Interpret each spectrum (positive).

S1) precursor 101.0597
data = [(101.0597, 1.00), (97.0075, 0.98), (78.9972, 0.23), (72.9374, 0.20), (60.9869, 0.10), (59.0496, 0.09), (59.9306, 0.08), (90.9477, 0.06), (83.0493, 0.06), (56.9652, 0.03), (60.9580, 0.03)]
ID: The ion is C5H9O2+. This scan alone may not settle the call. Much of the strong signal is not assigned to this ion. RT 62 s.

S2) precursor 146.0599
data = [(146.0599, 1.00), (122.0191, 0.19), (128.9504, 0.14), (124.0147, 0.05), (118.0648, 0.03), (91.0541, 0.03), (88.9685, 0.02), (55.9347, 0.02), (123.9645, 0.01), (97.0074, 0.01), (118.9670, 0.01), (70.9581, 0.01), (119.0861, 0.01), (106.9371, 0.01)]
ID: The ion is C9H8NO+. This scan alone may not settle the call. RT 63 s.

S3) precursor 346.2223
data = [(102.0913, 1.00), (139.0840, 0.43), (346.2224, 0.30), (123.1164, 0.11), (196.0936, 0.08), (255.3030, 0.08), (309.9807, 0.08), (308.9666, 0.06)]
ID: Tentative composition C17H32NO6+. This scan alone may not settle the call. Estimated probability 0.74. RT 64 s.
Annotated peaks: 102.0913 = C5H12NO+; 123.1164 = C9H15+; 346.2224 = C17H32NO6+ precursor

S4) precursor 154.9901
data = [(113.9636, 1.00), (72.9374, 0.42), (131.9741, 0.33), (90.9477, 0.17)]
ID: Likely inorganic or metal-containing ion. Estimated probability 0.80. RT 65 s.

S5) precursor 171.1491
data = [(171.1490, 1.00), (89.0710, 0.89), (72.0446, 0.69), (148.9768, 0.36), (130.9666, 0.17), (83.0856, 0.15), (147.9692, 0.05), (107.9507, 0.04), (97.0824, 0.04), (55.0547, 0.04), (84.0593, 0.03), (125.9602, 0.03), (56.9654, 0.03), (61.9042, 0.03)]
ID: [M+H]+ of C9H18N2O; best candidate, uncertain: 3-Cyclohexyl-1,1-dimethylurea, CN(C)C(=O)NC1CCCCC1. Estimated probability 0.58. RT 66 s.
Candidates for C9H18N2O [M+H]+, with the chance of each: 3-Cyclohexyl-1,1-dimethylurea, CN(C)C(=O)NC1CCCCC1, p=0.58; other, p=0.42
Annotated peaks: 55.0547 = C4H7+ (loss of C5H12N2O); 72.0446 = C3H6NO+ (loss of C6H13N); 83.0856 = C6H11+ (loss of C3H8N2O); 89.0710 = C3H9N2O+ (loss of C6H10); 171.1490 = C9H19N2O+ precursor

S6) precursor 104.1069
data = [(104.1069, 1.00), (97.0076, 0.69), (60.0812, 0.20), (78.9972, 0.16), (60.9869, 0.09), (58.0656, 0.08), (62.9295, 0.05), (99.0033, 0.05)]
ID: The ion is C5H14NO+. RT 73 s.

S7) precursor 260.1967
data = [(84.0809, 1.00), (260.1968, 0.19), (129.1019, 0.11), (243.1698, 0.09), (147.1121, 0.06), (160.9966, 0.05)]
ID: [M+H]+ of C12H25N3O3; a weak lead is H-Lys-Leu-OH, CC(C)CC(NC(=O)C(N)CCCCN)C(=O)O or something close to it. Class: Carboxylic acids and derivatives. Estimated probability 0.57. RT 73 s.
Candidates for C12H25N3O3 [M+H]+, with the chance of each: H-Lys-Leu-OH, CC(C)CC(NC(=O)C(N)CCCCN)C(=O)O, p=0.57; Lysyl-Isoleucine, CCC(C)C(NC(=O)C(N)CCCCN)C(=O)O, p=0.04; other, p=0.39
Annotated peaks: 84.0809 = C5H10N+ (loss of C7H16N2O3); 129.1019 = C6H13N2O+ (loss of C6H13NO2); 147.1121 = C6H15N2O2+ (loss of C6H11NO); 243.1698 = C12H23N2O3+ (loss of NH3); 260.1968 = C12H26N3O3+ precursor

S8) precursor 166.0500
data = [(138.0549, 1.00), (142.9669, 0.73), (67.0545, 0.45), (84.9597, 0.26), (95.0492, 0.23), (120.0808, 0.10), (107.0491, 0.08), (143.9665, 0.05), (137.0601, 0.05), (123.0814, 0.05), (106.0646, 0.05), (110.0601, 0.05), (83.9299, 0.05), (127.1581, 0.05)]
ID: The ion is C8H8NO3+. This scan alone may not settle the call. Estimated probability 0.90. RT 74 s.
Annotated peaks: 67.0545 = C5H7+ (loss of C3HNO3); 95.0492 = C6H7O+ (loss of C2HNO2); 107.0491 = C7H7O+ (loss of CHNO2); 110.0601 = C6H8NO+ (loss of C2O2); 138.0549 = C7H8NO2+ (loss of CO)

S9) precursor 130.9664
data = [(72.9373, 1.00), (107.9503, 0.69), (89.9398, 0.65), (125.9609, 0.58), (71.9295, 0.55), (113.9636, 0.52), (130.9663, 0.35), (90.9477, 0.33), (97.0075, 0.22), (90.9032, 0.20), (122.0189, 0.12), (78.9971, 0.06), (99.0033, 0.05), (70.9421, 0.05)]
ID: Probably not a sample metabolite as such: iron adduct ion, FeC2H5NO2+. Estimated probability 0.97. RT 74 s.

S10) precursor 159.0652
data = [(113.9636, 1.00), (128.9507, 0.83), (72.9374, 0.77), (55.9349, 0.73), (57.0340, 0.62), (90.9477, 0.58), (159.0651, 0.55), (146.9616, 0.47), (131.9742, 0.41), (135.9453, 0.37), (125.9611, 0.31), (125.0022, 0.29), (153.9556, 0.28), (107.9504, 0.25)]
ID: Tentative composition C7H11O4+. This scan alone may not settle the call. Much of the strong signal is not assigned to this ion. RT 74 s.

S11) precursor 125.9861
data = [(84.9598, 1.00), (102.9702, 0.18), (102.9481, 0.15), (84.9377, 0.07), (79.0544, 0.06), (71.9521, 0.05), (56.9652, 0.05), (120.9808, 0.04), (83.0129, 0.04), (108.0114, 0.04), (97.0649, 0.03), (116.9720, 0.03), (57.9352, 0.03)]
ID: Likely inorganic or metal-containing ion. Estimated probability 0.80. RT 74 s.

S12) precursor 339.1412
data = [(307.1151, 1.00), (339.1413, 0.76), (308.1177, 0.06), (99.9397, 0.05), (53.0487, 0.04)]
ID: Tentative composition C15H24NaO7+. Estimated probability 0.55. RT 74 s.
Annotated peaks: 307.1151 = C14H20NaO6+ (loss of CH4O); 339.1413 = C15H24NaO7+ precursor

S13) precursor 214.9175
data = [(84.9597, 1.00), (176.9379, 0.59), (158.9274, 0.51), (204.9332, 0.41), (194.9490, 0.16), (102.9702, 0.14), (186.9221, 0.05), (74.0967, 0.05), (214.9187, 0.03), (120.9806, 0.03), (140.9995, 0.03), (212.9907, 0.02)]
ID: Likely inorganic or metal-containing ion. Estimated probability 0.80. RT 76 s.

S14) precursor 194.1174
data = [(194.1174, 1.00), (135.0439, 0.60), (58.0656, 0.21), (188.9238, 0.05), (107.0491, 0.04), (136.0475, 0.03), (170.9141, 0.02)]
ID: [M]+ of C11H16NO2; best candidate, uncertain: (4-carboxyphenyl)methyl-trimethylazanium, C[N+](C)(C)Cc1ccc(C(=O)O)cc1. Estimated probability 0.57. RT 81 s.
Candidates for C11H16NO2 [M]+, with the chance of each: (4-carboxyphenyl)methyl-trimethylazanium, C[N+](C)(C)Cc1ccc(C(=O)O)cc1, p=0.57; (3-carboxyphenyl)methyl-trimethylazanium, C[N+](C)(C)Cc1cccc(C(=O)O)c1, p=0.06; other, p=0.37
Annotated peaks: 58.0656 = C3H8N+ (loss of C8H8O2); 107.0491 = C7H7O+ (loss of C4H9NO); 135.0439 = C8H7O2+ (loss of C3H9N); 194.1174 = C11H16NO2+ precursor

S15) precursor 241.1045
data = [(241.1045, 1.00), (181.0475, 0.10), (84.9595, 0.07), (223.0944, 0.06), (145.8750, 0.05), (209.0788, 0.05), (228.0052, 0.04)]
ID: Tentative composition C10H18NaO5+. This scan alone may not settle the call. Estimated probability 0.87. RT 88 s.
Annotated peaks: 181.0475 = C7H10NaO4+ (loss of C3H8O); 209.0788 = C9H14NaO4+ (loss of CH4O); 223.0944 = C10H16NaO4+ (loss of H2O); 241.1045 = C10H18NaO5+ precursor

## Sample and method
Organism: Mus musculus
Mass spectrometer: Q Exactive
Preparation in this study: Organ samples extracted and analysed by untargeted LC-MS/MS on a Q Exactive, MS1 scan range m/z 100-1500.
Sex: female
Material: heart
Dataset: ABX 3D Mouse Plates 22-28
Keywords: 3DMouse
